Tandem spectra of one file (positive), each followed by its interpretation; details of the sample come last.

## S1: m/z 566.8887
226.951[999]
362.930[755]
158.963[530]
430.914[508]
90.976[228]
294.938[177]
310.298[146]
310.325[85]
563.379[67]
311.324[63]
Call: Likely inorganic or metal-containing ion. Confidence 0.80. Retention time: 594 s.

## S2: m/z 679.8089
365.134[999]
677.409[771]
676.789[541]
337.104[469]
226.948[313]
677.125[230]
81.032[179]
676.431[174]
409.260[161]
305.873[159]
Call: Unknown. Retention time: 613 s.

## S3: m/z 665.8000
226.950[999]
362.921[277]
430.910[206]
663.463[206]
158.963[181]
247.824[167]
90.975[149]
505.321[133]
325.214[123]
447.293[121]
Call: Likely inorganic or metal-containing ion. Confidence 0.80. Retention time: 604 s.

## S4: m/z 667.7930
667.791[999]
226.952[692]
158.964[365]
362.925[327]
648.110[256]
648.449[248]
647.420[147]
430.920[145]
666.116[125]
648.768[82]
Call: Likely inorganic or metal-containing ion. Confidence 0.80. Retention time: 591 s.

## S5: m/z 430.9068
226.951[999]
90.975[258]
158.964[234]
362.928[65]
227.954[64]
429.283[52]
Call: Likely inorganic or metal-containing ion. Confidence 0.80. Retention time: 608 s.

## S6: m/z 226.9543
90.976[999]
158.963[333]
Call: Reads as salt cluster ion (C3HO4F3Na3+). Confidence 0.97. Retention time: 618 s.

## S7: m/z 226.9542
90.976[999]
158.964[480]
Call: Reads as salt cluster ion (C3HO4F3Na3+). Confidence 0.97. Retention time: 597 s.

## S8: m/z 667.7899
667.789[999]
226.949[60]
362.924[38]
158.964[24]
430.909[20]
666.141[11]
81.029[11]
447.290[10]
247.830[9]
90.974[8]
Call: Likely inorganic or metal-containing ion. A better scan would help confirm this. Confidence 0.78. Retention time: 597 s.

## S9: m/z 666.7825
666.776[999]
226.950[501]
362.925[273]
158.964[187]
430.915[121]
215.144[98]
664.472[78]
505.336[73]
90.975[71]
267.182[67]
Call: Likely inorganic or metal-containing ion. A better scan would help confirm this. Confidence 0.78. Retention time: 597 s.

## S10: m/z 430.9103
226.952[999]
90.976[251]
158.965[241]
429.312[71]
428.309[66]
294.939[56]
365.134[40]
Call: Likely inorganic or metal-containing ion. Confidence 0.80. Retention time: 591 s.

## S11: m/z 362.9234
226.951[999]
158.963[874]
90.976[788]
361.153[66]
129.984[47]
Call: Likely inorganic or metal-containing ion. Confidence 0.80. Retention time: 597 s.

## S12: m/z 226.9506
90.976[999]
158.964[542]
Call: Likely inorganic or metal-containing ion. Confidence 0.80. Retention time: 591 s.

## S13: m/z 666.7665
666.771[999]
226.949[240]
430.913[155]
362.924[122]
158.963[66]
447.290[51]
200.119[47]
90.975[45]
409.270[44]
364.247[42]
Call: Likely inorganic or metal-containing ion. A better scan would help confirm this. Confidence 0.78. Retention time: 602 s.

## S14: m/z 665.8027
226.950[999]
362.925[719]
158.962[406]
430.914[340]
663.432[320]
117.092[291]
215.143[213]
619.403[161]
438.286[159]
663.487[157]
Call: Likely inorganic or metal-containing ion. A better scan would help confirm this. Confidence 0.78. Retention time: 598 s.

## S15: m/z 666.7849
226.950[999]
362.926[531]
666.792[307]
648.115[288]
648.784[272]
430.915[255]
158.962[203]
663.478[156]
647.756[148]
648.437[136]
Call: Likely inorganic or metal-containing ion. Confidence 0.65. Retention time: 592 s.

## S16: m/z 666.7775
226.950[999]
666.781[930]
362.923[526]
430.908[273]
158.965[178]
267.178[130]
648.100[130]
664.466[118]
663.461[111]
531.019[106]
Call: Likely inorganic or metal-containing ion. Confidence 0.80. Retention time: 596 s.

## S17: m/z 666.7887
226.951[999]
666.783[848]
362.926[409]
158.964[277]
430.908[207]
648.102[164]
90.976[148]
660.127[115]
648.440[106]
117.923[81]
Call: Likely inorganic or metal-containing ion. Confidence 0.80. Retention time: 593 s.

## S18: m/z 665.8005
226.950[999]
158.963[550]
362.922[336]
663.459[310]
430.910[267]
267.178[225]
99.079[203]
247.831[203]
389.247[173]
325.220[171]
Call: Likely inorganic or metal-containing ion. A better scan would help confirm this. Confidence 0.78. Retention time: 602 s.

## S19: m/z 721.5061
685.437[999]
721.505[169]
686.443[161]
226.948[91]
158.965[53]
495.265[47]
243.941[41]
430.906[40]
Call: Tentative composition C44H70N2O4P+. This ion alone may not settle the call. Some main peaks are unassigned, so the spectrum may be mixed. Retention time: 614 s.

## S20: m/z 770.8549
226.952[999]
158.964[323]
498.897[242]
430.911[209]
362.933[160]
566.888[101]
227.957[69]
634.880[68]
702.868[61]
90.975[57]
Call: Reads as salt cluster ion (C11H7O18F6Na10+). A better scan would help confirm this. Confidence 0.83. Retention time: 621 s.

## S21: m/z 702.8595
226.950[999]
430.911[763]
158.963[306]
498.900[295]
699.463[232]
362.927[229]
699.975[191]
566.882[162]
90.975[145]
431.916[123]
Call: Reads as salt cluster ion (C10H6O16F6Na9+). A better scan would help confirm this. Confidence 0.84. Retention time: 610 s.

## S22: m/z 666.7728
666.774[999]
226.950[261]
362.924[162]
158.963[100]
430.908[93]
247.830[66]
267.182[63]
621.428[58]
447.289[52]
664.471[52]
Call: Likely inorganic or metal-containing ion. A better scan would help confirm this. Confidence 0.78. Retention time: 598 s.

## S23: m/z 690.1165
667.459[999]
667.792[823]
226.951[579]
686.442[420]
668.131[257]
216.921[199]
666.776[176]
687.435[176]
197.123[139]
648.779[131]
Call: Likely inorganic or metal-containing ion. Confidence 0.65. Retention time: 594 s.

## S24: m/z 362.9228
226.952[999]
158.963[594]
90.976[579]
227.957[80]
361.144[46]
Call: Likely inorganic or metal-containing ion. Confidence 0.80. Retention time: 593 s.

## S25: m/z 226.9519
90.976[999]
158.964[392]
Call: Reads as salt cluster ion (C3HO4F3Na3+). Confidence 0.97. Retention time: 622 s.

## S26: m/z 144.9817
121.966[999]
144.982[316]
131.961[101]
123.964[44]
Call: Likely inorganic or metal-containing ion. Confidence 0.80. Retention time: 591 s.

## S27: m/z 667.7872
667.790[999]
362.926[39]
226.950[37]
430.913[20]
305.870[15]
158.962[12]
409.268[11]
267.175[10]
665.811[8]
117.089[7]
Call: Likely inorganic or metal-containing ion. Confidence 0.80. Retention time: 598 s.

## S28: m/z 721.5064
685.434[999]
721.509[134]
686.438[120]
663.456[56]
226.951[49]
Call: Tentative composition C44H70N2O4P+. This ion alone may not settle the call. Some main peaks are unassigned, so the spectrum may be mixed. Retention time: 617 s.

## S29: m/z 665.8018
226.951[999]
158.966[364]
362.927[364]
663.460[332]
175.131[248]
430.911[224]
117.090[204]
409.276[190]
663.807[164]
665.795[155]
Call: Likely inorganic or metal-containing ion. Confidence 0.80. Retention time: 599 s.

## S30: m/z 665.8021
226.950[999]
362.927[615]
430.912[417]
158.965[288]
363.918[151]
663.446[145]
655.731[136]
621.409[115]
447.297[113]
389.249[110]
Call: Likely inorganic or metal-containing ion. A better scan would help confirm this. Confidence 0.78. Retention time: 596 s.

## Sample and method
Source: Homo sapiens
Instrument: maXis
Study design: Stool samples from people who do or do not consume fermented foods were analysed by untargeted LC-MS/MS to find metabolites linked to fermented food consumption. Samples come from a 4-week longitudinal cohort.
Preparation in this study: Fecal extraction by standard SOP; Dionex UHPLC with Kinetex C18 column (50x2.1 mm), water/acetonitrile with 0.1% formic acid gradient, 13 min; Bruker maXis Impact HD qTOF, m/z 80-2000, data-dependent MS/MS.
Sample: material: feces
Data set: Danone fermentation study
Accession: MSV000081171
